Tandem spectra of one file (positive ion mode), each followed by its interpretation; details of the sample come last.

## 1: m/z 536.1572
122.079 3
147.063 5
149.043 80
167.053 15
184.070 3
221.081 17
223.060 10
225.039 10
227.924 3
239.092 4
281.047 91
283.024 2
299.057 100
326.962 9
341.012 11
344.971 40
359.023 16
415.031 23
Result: Likely siloxane background ion. (p = 0.95). Eluted at 515 s.

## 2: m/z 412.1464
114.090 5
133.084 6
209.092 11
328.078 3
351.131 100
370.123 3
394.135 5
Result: Unknown. Eluted at 608 s.

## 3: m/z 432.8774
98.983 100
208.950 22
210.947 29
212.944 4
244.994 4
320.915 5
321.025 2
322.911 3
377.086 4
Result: Likely inorganic or metal-containing ion. (p = 0.80). Eluted at 678 s.

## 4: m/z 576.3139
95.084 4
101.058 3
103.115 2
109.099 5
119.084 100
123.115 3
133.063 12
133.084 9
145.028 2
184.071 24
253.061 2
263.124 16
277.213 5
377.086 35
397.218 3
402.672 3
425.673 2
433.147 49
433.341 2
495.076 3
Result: Formula candidates: C29H47NNaO9+ (82% of fragment height). Eluted at 1272 s.

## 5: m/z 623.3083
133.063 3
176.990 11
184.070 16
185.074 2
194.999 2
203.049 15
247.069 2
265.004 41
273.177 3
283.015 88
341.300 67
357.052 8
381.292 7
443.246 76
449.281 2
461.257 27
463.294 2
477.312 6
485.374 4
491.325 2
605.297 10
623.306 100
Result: Mass differences fit H2O to 605.297, C6H10O5 to 461.257, C6H12O6 to 443.246. Eluted at 1197 s.

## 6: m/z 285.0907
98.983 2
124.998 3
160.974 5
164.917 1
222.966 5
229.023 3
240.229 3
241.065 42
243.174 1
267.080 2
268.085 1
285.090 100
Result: Formula candidates: C12H17N2O4S+ (42% of fragment height); C20H13O2+ (35% of fragment height). The first would be C12H16N2O4S as [M+H]+. Under C12H17N2O4S+: fragments: 267.080 C12H15N2O3S+, 241.065 C10H13N2O3S+, 124.998 C4HN2O3+. Eluted at 623 s.

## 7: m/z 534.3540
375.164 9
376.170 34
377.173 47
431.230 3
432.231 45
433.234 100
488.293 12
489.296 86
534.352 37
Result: Mass differences fit C2H7N to 489.296. Formula candidates: C27H53NO7P+ (48% of fragment height). Eluted at 789 s.

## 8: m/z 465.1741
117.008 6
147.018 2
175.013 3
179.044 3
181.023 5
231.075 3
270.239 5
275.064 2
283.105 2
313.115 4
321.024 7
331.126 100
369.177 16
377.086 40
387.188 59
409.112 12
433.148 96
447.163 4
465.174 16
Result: Mass differences fit CH4O to 433.148, C4H8 to 409.112. Formula candidates: C17H30N4O9P+ (97% of fragment height). Eluted at 1011 s.

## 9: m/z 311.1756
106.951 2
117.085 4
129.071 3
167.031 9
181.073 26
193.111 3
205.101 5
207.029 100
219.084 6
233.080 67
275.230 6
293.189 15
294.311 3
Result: Ion formula probably C19H23N2O2+. A better scan would help confirm this. Much of the strong signal is not assigned to this ion. Eluted at 997 s.

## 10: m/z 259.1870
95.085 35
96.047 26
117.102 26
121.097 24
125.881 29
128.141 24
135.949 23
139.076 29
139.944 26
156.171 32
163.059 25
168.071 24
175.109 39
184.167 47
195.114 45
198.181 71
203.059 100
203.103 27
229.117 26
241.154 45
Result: Not annotated. Eluted at 524 s.

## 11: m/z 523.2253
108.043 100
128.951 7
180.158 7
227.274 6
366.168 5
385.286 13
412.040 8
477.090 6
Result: Formula candidates: C27H37ClKN4O2+ (73% of fragment height). Eluted at 595 s.

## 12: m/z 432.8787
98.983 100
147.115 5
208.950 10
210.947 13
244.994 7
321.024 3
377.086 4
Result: Likely inorganic or metal-containing ion. (p = 0.80). Eluted at 541 s.

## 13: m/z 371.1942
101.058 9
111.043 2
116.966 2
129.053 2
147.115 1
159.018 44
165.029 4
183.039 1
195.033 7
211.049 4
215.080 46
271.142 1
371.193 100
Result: Likely metal adduct ion. (p = 0.51). Eluted at 939 s.

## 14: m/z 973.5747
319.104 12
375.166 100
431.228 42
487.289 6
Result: Ion formula probably C54H82N2NaO12+. A better scan would help confirm this. (p = 0.68). Eluted at 840 s.
Annotated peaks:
  m/z 431.228 C21H35O9+

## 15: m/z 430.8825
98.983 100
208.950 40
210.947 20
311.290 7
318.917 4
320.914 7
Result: Likely inorganic or metal-containing ion. (p = 0.80). Eluted at 1237 s.

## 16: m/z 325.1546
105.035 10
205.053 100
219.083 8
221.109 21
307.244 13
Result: [M+H]+ of C19H20N2O3; a weak lead is Bindarit, CC(C)(OCc1nn(Cc2ccccc2)c2ccccc12)C(=O)O or something close to it. (p = 0.55). Eluted at 575 s.
Chance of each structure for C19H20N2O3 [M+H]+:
  Bindarit, CC(C)(OCc1nn(Cc2ccccc2)c2ccccc12)C(=O)O (0.33)
  Ditazole, OCCN(CCO)c1nc(-c2ccccc2)c(-c2ccccc2)o1 (0.10)
  none of these (0.57)

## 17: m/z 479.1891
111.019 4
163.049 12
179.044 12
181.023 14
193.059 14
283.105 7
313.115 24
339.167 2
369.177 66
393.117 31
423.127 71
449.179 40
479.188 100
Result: Mass differences fit CH2O to 449.179, C4H8 to 423.127. Low-mass fragments fit 111.019 C4H3N2O2+. Eluted at 555 s.

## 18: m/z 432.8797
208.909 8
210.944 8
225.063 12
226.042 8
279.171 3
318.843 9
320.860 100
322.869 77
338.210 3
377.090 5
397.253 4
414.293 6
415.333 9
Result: Likely inorganic or metal-containing ion. A better scan would help confirm this. (p = 0.74). Eluted at 1109 s.

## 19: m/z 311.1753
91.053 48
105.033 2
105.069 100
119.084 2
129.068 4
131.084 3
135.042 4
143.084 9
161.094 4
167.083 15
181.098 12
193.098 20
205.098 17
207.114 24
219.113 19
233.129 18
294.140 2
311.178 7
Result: Ion formula probably C19H23N2O2+. A better scan would help confirm this. Eluted at 1089 s.

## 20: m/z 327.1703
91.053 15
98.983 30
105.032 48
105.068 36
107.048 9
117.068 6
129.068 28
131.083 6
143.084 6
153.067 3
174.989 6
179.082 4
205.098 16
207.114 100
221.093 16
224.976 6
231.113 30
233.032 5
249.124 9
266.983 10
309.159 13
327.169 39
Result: Ion formula probably C19H23N2O3+. A better scan would help confirm this. (p = 0.74). Eluted at 1037 s.
Annotated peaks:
  m/z 179.082 C9H11N2O2+
  m/z 205.098 C11H13N2O2+
  m/z 207.114 C11H15N2O2+
  m/z 221.093 C11H13N2O3+
  m/z 231.113 C13H15N2O2+
  m/z 249.124 C13H17N2O3+
  m/z 309.159 C19H21N2O2+
  m/z 327.169 C19H23N2O3+ precursor

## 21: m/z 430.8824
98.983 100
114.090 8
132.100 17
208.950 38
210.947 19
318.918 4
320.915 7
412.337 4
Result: Likely inorganic or metal-containing ion. (p = 0.80). Eluted at 616 s.

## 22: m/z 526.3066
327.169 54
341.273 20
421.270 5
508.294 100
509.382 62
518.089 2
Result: C33H40N3O3+; most likely C33H39N3O3 as [M+H]+. No structure assigned. (p = 0.75). Eluted at 1230 s.
Chance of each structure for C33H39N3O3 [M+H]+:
  CCNc1ccc(C(O)(c2ccc(N(CC)CC)cc2)c2ccc(N(CC)CC(=O)O)cc2)c2ccccc12 (in silico) (0.15)
  none of these (0.85)
Annotated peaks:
  m/z 327.169 C19H23N2O3+
  m/z 508.294 C33H38N3O2+

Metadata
Organism: Homo sapiens
Instrument: LTQ Orbitrap Velos
Sample metadata: material: cultured lung cells, lipid extract; strain: Calu-3; time: 48 h; extract: MPLEx chloroform/methanol, organic phase (lipids); method: lipidomics LC-MS/MS, positive mode, C18 column, LTQ Orbitrap Velos; treatment: pandemic H1N1 influenza virus (Cal04)
Dataset: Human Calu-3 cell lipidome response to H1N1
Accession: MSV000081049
